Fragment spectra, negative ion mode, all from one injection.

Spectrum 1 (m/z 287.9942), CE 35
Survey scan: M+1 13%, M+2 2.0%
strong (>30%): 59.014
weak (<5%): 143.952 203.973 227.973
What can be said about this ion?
Small ions: 59.014 C2H3O2-. Ranked ion formulas (unconfirmed): C8H8N3O5P2-, score 0.37. Retention 10.1 min.

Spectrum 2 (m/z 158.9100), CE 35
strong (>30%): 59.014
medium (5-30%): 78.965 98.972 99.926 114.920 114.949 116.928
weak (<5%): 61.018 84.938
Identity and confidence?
Reads as inorganic or metal-containing ion. Confidence 0.80. The spectrum may be mixed. Retention 10.1 min.

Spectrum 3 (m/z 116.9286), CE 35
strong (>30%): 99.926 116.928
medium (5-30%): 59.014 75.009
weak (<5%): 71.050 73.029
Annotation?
No confident match or formula. Retention 10.1 min.

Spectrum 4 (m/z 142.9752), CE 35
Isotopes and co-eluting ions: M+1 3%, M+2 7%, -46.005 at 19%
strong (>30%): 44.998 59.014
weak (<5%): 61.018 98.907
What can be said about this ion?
Likely salt cluster ion: C3H4O4K-. Confidence 0.97. Retention 10.1 min.

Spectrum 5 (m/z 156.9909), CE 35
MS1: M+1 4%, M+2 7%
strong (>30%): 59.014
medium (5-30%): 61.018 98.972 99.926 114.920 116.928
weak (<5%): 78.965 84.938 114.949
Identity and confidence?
Mass differences fit H3PO4 to 59.014. Small ions: 59.014 C2H3O2-. Retention 10.1 min.

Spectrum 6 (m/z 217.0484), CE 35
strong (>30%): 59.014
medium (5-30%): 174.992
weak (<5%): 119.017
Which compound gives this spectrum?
Likely Mannitol, OCC(O)C(O)C(O)C(O)CO or a close isomer (C6H14O6, [M+Cl]-). This scan alone may not settle the call. Confidence 0.73. The spectrum may be mixed. Retention 10.1 min.
Structure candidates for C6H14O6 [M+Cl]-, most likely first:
0.73 Mannitol, OCC(O)C(O)C(O)C(O)CO
0.04 2-(hydroxymethyl)pentane-1,2,3,4,5-pentol, OCC(O)C(O)C(O)(CO)CO
0.23 other
Assigned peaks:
59.014: C2H3O2-

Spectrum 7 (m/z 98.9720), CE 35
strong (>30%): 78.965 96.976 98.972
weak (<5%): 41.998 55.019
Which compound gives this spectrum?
Reads as inorganic or metal-containing ion. Confidence 0.80. Retention 10.1 min.

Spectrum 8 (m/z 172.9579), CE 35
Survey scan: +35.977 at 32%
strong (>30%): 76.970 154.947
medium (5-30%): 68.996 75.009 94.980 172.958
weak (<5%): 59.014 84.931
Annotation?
Reads as inorganic or metal-containing ion. Confidence 0.80. Retention 10.1 min.

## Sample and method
Organism or sample type: Homo sapiens
Mass spectrometer: Thermo Orbitrap Fusion Lumos Tribrid
Preparation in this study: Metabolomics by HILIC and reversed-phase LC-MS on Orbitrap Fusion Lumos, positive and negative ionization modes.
Run details: method: HILIC negative mode; treatment: untreated control; material: CAR-T cells; health: leukemia, short-term responder to CD19 CAR T therapy
Data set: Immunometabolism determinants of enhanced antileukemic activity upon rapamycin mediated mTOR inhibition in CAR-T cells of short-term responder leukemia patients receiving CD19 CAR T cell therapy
